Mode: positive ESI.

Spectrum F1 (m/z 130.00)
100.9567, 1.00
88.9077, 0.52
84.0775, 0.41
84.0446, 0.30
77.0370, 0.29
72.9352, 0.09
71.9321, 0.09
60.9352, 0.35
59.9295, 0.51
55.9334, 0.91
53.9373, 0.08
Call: Likely inorganic or metal-containing ion. Retention time: 0.6 min.

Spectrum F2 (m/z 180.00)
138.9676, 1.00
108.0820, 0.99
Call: Likely inorganic or metal-containing ion. This scan alone may not settle the call. The spectrum may be mixed. Retention time: 0.6 min.

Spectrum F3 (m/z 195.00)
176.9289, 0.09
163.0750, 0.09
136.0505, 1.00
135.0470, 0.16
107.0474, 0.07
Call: Likely inorganic or metal-containing ion. This scan alone may not settle the call. Retention time: 0.6 min.

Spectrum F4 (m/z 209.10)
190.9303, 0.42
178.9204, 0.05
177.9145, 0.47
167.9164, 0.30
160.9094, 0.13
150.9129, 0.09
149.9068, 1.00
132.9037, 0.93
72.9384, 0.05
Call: Likely inorganic or metal-containing ion. Retention time: 0.6 min.

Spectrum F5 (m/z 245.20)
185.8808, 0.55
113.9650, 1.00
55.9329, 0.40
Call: Likely inorganic or metal-containing ion. This scan alone may not settle the call. Retention time: 0.6 min.

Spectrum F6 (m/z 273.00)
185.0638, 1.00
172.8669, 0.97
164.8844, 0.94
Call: Likely inorganic or metal-containing ion. This scan alone may not settle the call. Retention time: 0.6 min.

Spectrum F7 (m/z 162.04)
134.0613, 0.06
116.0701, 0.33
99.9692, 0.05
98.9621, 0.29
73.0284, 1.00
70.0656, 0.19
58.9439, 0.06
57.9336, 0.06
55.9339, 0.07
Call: By mass alone: 73.0284 C3H5O2+. Retention time: 0.6 min.

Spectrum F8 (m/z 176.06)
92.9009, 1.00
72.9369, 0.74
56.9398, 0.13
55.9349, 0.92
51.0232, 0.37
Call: Likely inorganic or metal-containing ion. This scan alone may not settle the call. The spectrum may be mixed. Retention time: 0.6 min.

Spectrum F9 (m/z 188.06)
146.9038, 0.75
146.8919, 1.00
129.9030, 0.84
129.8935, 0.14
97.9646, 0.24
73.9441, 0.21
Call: Likely inorganic or metal-containing ion. This scan alone may not settle the call. Retention time: 0.6 min.

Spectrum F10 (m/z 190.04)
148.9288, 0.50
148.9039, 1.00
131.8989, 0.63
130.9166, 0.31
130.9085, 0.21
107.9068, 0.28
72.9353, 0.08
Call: Likely inorganic or metal-containing ion. Retention time: 0.6 min.

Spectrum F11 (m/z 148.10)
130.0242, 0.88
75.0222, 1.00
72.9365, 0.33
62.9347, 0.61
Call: Likely inorganic or metal-containing ion. This scan alone may not settle the call. Retention time: 0.6 min.

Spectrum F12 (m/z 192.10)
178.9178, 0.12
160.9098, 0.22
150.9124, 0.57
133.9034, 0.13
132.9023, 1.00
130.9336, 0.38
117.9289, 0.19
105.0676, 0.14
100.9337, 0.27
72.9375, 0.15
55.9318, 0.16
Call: Likely inorganic or metal-containing ion. Retention time: 0.6 min.

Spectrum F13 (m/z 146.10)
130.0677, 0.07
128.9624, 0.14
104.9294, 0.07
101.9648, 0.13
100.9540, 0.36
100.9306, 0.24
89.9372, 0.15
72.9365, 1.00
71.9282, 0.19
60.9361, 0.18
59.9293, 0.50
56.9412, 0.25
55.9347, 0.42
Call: Likely inorganic or metal-containing ion. Retention time: 0.6 min.

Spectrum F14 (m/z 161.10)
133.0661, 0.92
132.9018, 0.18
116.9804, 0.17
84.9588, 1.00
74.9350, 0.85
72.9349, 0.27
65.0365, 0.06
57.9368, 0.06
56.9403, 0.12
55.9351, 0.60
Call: Likely inorganic or metal-containing ion. This scan alone may not settle the call. Retention time: 0.6 min.

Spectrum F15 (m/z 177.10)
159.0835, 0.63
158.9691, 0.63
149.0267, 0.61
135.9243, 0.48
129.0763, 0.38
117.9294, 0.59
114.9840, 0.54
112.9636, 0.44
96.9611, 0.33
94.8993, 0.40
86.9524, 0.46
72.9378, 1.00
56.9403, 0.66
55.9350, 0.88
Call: Likely inorganic or metal-containing ion. Retention time: 0.6 min.

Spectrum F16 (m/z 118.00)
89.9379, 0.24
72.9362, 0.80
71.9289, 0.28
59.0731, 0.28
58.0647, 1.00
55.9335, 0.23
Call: Likely inorganic or metal-containing ion. Retention time: 0.6 min.

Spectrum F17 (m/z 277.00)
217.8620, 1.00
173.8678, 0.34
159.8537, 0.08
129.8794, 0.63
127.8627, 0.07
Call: Likely inorganic or metal-containing ion. Retention time: 0.6 min.

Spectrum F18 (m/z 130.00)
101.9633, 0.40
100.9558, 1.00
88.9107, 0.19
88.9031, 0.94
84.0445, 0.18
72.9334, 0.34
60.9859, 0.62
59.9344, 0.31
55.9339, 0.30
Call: Likely inorganic or metal-containing ion. This scan alone may not settle the call. Retention time: 0.6 min.

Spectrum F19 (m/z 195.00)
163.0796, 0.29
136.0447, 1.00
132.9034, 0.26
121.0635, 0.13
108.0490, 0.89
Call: Likely inorganic or metal-containing ion. This scan alone may not settle the call. Retention time: 0.6 min.

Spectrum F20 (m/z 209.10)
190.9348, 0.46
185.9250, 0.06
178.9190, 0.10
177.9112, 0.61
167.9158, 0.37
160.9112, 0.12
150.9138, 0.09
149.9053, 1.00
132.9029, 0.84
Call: Likely inorganic or metal-containing ion. Retention time: 0.6 min.

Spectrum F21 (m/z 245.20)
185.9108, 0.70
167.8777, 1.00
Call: Likely inorganic or metal-containing ion. This scan alone may not settle the call. Retention time: 0.6 min.

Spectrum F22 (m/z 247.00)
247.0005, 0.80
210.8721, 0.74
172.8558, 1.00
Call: Likely inorganic or metal-containing ion. This scan alone may not settle the call. Retention time: 0.6 min.

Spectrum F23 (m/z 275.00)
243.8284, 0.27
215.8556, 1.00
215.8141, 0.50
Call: Likely inorganic or metal-containing ion. This scan alone may not settle the call. Retention time: 0.6 min.

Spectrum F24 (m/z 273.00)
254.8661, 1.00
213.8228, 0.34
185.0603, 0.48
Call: Likely inorganic or metal-containing ion. This scan alone may not settle the call. Retention time: 0.6 min.

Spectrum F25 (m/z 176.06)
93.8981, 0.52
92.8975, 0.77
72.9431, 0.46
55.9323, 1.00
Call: Likely inorganic or metal-containing ion. This scan alone may not settle the call. Retention time: 0.7 min.

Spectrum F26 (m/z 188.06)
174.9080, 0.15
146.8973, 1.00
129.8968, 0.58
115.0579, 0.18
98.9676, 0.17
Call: Likely inorganic or metal-containing ion. This scan alone may not settle the call. Retention time: 0.7 min.

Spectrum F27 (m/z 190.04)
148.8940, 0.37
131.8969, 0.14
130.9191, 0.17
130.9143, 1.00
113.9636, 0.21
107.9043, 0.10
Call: Likely inorganic or metal-containing ion. This scan alone may not settle the call. Retention time: 0.7 min.

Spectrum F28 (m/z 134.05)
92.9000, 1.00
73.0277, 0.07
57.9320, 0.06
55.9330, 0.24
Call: Likely inorganic or metal-containing ion. This scan alone may not settle the call. Retention time: 0.7 min.

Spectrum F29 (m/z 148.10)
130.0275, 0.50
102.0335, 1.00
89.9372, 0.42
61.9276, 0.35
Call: Likely inorganic or metal-containing ion. This scan alone may not settle the call. Retention time: 0.7 min.

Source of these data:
Source: Mus musculus
MS platform: ABI Sciex 5600 TripleTOF
Preparation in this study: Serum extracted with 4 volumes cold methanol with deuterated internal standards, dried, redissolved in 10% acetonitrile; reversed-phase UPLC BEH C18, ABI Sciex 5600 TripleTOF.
Treatment: none (chow diet)
Material: serum
Genotype: Ahr heterozygous (Ahr+/-)
Sample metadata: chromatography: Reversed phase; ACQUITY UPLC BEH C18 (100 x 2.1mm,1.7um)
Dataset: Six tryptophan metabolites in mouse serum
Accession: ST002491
